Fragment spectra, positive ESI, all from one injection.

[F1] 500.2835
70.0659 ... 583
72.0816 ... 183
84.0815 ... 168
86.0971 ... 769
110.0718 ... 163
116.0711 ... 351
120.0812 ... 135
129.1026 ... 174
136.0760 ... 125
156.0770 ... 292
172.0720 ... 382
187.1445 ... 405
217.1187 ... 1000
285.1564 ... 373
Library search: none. No formula scored well. By mass alone: 172.0720 C6H10N3O3+, 156.0770 C6H10N3O2+, 120.0812 C8H10N+, 116.0711 C5H10NO2+, 110.0718 C5H8N3+, 86.0971 C5H12N+, 84.0815 C5H10N+, 72.0816 C4H10N+, 70.0659 C4H8N+. Often a marker: 110.0718 (histidine immonium), 86.0971 (leucine or isoleucine immonium), 84.0815 (lysine or pipecolate immonium); isomers are possible. Elutes at 490 s.

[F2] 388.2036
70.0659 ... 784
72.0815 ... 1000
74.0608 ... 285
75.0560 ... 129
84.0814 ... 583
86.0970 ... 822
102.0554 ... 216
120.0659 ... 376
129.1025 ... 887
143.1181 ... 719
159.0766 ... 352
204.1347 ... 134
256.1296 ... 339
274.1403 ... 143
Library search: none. No formula scored well. By mass alone: 159.0766 C6H11N2O3+, 120.0659 C4H10NO3+, 102.0554 C4H8NO2+, 86.0970 C5H12N+, 84.0814 C5H10N+, 75.0560 C2H7N2O+, 74.0608 C3H8NO+, 72.0815 C4H10N+, 70.0659 C4H8N+. Often a marker: 86.0970 (leucine or isoleucine immonium), 84.0814 (lysine or pipecolate immonium), 70.0659 (proline immonium); isomers are possible. Elutes at 490 s.

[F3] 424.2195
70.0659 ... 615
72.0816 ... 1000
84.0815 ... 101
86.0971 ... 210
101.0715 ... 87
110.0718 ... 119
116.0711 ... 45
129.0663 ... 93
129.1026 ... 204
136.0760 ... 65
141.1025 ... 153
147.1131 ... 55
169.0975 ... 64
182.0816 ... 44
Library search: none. Ranked ion formulas (unconfirmed): C19H30N5O6+ (91% of fragment height). By mass alone: 147.1131 C6H15N2O2+, 129.0663 C5H9N2O2+, 110.0718 C5H8N3+, 101.0715 C4H9N2O+, 86.0971 C5H12N+, 84.0815 C5H10N+, 72.0816 C4H10N+, 70.0659 C4H8N+. Often a marker: 86.0971 (leucine or isoleucine immonium), 70.0659 (proline immonium); isomers are possible. Elutes at 491 s.

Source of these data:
Species: Mus musculus
Mass spectrometer: Q-Exactive
Study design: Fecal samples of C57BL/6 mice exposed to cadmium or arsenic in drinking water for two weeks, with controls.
Material: feces
Time: 2 weeks exposure
Method: nanoLC Q-Exactive positive DDA
Medium: drinking water
Strain: C57BL/6
Study: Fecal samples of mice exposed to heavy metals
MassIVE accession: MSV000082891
